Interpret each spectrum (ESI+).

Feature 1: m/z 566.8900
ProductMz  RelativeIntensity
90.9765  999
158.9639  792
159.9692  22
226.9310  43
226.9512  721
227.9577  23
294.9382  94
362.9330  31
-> Likely inorganic or metal-containing ion. Estimated probability 0.80. RT 12 s.

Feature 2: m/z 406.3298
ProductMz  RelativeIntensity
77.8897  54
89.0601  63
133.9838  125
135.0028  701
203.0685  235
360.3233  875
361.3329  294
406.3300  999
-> Neutral losses: CH2O2 to 360.3233. No confident formula. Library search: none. RT 14 s.

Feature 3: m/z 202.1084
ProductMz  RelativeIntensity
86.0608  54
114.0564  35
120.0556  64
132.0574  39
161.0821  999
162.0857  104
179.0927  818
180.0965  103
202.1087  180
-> Ion formula C10H12N5+; adduct and structure open. RT 4 s.

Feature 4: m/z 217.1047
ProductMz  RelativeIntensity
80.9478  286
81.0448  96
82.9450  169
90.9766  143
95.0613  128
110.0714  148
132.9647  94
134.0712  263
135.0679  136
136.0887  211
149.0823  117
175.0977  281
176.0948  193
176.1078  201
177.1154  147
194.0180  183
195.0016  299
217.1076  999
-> No confident formula. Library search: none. RT 6 s.

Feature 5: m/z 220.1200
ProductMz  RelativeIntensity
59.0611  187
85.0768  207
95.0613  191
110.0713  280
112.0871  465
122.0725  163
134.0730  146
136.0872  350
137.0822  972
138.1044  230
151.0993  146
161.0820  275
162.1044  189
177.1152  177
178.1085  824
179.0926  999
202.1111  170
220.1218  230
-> Tentative composition C10H14N5O+. Estimated probability 0.69. RT 6 s.
Fragment ions: 59.0611 = C2H7N2+; 85.0768 = C4H9N2+; 95.0613 = C5H7N2+; 110.0713 = C5H8N3+; 112.0871 = C5H10N3+; 122.0725 = C6H8N3+; 136.0872 = C7H10N3+; 137.0822 = C6H9N4+; 161.0820 = C8H9N4+; 162.1044 = C9H12N3+; 177.1152 = C9H13N4+; 178.1085 = C8H12N5+; 179.0926 = C8H11N4O+; 202.1111 = C10H12N5+; 220.1218 = precursor

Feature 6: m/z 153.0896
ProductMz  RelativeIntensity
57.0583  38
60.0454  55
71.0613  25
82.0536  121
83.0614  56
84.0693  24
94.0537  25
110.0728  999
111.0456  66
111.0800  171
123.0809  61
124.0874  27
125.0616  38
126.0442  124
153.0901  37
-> Likely formula C9H12O2 ([M+H]+, ion C9H13O2+). Estimated probability 0.71. RT 4 s.
Fragment ions: 111.0456 = C6H7O2+; 111.0800 = C7H11O+; 123.0809 = C8H11O+; 153.0901 = precursor
Ranked candidates for C9H12O2 [M+H]+: 0.18 3,5-Dimethoxytoluene, COc1cc(C)cc(OC)c1; 0.07 Trimethylhydroquinone, Cc1cc(O)c(C)c(C)c1O; 0.07 4-methyl-2-propylcyclopent-4-ene-1,3-dione, CCCC1C(=O)C=C(C)C1=O; 0.05 1-(5-methoxycyclohexa-1,4-dien-1-yl)ethanone, COC1=CCC=C(C(C)=O)C1; 0.63 something else

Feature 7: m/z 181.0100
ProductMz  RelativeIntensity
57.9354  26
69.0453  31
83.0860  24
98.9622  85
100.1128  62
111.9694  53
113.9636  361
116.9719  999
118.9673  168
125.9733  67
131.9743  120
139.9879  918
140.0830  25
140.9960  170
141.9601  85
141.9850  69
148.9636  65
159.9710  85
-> Likely inorganic or metal-containing ion. Estimated probability 0.80. RT 15 s.

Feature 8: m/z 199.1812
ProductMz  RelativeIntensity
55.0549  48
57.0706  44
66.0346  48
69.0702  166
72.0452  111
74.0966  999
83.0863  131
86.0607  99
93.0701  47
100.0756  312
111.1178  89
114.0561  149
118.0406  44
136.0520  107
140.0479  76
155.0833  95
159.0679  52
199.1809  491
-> Likely formula C11H22N2O ([M+H]+, ion C11H23N2O+). Estimated probability 0.81. RT 4 s.
Fragment ions: 55.0549 = C4H7+; 57.0706 = C4H9+; 66.0346 = C4H4N+; 69.0702 = C5H9+; 72.0452 = C3H6NO+; 74.0966 = C4H12N+; 83.0863 = C6H11+; 86.0607 = C4H8NO+; 93.0701 = C7H9+; 100.0756 = C5H10NO+; 111.1178 = C8H15+; 199.1809 = precursor
Ranked candidates for C11H22N2O [M+H]+: 0.19 3-cyclohexyl-1,1-diethylurea, CCN(CC)C(=O)NC1CCCCC1; 0.81 something else

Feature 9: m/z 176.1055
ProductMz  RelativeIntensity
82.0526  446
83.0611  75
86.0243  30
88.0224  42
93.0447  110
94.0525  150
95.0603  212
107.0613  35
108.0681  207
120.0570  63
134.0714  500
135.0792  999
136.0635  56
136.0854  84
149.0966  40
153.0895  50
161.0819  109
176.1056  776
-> Tentative composition C11H14NO+. This scan alone may not settle the call. Estimated probability 0.81. RT 3 s.
Fragment ions: 135.0792 = C9H11O+; 149.0966 = C10H13O+; 176.1056 = precursor

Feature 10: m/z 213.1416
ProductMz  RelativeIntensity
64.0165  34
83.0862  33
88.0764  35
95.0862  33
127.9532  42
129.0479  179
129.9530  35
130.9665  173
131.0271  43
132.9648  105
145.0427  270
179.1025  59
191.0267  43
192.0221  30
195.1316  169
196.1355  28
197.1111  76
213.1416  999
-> Neutral losses: H2O to 195.1316. No confident formula. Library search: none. RT 12 s.

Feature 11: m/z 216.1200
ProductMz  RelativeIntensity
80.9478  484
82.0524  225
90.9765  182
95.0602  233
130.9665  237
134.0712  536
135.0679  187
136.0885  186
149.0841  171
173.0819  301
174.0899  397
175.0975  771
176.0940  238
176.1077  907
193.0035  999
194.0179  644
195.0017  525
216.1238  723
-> No confident formula. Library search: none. RT 8 s.

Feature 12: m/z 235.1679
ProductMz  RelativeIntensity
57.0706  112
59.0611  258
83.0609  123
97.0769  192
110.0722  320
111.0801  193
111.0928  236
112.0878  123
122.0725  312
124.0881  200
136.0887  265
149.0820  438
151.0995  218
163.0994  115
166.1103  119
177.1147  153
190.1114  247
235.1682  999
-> Neutral losses: C2H7N to 190.1114. No confident formula. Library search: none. RT 6 s.

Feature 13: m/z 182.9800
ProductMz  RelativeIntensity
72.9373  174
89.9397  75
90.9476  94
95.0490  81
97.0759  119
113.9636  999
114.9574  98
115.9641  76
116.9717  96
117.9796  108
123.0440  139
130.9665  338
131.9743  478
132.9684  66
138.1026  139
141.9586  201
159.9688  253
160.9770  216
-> Likely inorganic or metal-containing ion. Estimated probability 0.80. RT 7 s.

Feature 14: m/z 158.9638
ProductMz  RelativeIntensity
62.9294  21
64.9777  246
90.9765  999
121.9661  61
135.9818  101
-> Likely inorganic or metal-containing ion. Estimated probability 0.80. RT 12 s.

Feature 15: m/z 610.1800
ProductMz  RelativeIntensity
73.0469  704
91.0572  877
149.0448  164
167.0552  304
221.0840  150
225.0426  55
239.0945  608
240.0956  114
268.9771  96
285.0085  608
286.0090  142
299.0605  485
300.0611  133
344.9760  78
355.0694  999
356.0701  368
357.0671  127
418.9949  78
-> Likely siloxane background ion. Estimated probability 0.95. RT 8 s.

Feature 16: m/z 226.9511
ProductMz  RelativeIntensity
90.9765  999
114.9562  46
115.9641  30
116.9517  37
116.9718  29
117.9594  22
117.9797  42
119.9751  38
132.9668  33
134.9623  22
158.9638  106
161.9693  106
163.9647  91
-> Likely inorganic or metal-containing ion. Estimated probability 0.80. RT 9 s.

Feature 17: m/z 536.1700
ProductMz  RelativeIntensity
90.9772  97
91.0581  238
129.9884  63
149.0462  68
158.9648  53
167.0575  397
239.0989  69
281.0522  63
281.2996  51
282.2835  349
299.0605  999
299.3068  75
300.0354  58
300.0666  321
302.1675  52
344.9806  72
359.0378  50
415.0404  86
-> Likely siloxane background ion. Estimated probability 0.95. RT 17 s.

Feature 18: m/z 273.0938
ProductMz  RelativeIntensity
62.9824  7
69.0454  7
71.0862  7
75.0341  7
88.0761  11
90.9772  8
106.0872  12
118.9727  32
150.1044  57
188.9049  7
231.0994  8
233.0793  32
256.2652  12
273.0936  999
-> No confident formula. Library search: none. RT 14 s.

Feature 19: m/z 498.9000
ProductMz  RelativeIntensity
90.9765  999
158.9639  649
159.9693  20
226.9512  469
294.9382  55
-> Reads as salt cluster ion (C7H3O10F6Na6+). Estimated probability 0.96. RT 12 s.

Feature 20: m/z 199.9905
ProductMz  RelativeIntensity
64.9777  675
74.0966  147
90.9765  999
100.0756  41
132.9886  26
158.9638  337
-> Likely inorganic or metal-containing ion. Estimated probability 0.80. RT 15 s.

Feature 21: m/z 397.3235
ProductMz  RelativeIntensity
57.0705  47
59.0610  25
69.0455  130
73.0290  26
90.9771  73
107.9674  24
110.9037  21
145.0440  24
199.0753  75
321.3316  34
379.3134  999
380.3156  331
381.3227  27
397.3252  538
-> Tentative composition C18H42N6NaO2+. Another ion of the same compound would help confirm this. Estimated probability 0.52. RT 15 s.
Fragment ions: 57.0705 = C4H9+; 69.0455 = C3H5N2+; 379.3134 = C18H40N6NaO+; 397.3252 = precursor

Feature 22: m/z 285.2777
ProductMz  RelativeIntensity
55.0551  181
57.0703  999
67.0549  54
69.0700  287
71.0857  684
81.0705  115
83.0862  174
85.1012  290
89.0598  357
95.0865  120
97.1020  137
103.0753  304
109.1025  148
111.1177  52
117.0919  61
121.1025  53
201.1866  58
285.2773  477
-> Tentatively stearic acid, CCCCCCCCCCCCCCCCCC(=O)O or a related isomer (C18H36O2, [M+H]+). Estimated probability 0.51. RT 3 s.
Fragment ions: 55.0551 = C4H7+; 57.0703 = C4H9+; 67.0549 = C5H7+; 69.0700 = C5H9+; 71.0857 = C5H11+; 81.0705 = C6H9+; 83.0862 = C6H11+; 85.1012 = C6H13+; 95.0865 = C7H11+; 97.1020 = C7H13+; 103.0753 = C5H11O2+; 109.1025 = C8H13+; 111.1177 = C8H15+; 117.0919 = C6H13O2+; 121.1025 = C9H13+; 201.1866 = C12H25O2+; 285.2773 = precursor
Ranked candidates for C18H36O2 [M+H]+: 0.51 stearic acid, CCCCCCCCCCCCCCCCCC(=O)O; 0.06 ethyl hexadecanoate, CCCCCCCCCCCCCCCC(=O)OCC; 0.43 something else

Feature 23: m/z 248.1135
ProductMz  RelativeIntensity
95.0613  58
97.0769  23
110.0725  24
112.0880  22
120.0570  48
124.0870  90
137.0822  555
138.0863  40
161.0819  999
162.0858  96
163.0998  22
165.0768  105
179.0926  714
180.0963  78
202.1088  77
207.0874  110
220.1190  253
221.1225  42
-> Tentative composition C11H14N5O2+. Estimated probability 0.61. RT 7 s.
Fragment ions: 95.0613 = C5H7N2+; 124.0870 = C6H10N3+; 137.0822 = C6H9N4+; 161.0819 = C8H9N4+; 165.0768 = C7H9N4O+; 179.0926 = C8H11N4O+; 202.1088 = C10H12N5+; 207.0874 = C9H11N4O2+; 220.1190 = C10H14N5O+

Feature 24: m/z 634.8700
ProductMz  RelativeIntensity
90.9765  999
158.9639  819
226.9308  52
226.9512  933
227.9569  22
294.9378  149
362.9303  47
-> Likely inorganic or metal-containing ion. Estimated probability 0.80. RT 13 s.

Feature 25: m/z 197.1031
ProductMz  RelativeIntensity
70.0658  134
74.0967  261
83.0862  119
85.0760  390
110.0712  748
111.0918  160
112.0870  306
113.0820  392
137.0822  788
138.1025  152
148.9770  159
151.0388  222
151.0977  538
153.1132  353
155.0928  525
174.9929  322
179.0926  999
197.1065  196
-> Likely formula C8H12N4O2 ([M+H]+, ion C8H13N4O2+). Estimated probability 0.85. RT 7 s.
Fragment ions: 70.0658 = C4H8N+; 83.0862 = C6H11+; 85.0760 = C4H9N2+; 110.0712 = C5H8N3+; 111.0918 = C6H11N2+; 112.0870 = C5H10N3+; 113.0820 = C4H9N4+; 137.0822 = C6H9N4+; 138.1025 = C7H12N3+; 151.0977 = C7H11N4+; 153.1132 = C7H13N4+; 155.0928 = C6H11N4O+; 179.0926 = C8H11N4O+

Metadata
Mass spectrometer: Q Exactive
Study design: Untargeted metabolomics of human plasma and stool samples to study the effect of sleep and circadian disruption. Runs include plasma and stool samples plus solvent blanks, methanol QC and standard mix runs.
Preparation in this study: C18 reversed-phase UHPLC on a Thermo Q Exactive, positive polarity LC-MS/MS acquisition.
Sample: run type: pooled QC; method: C18 RP-UHPLC, positive mode, Q Exactive
Study: ONR HumanStudy
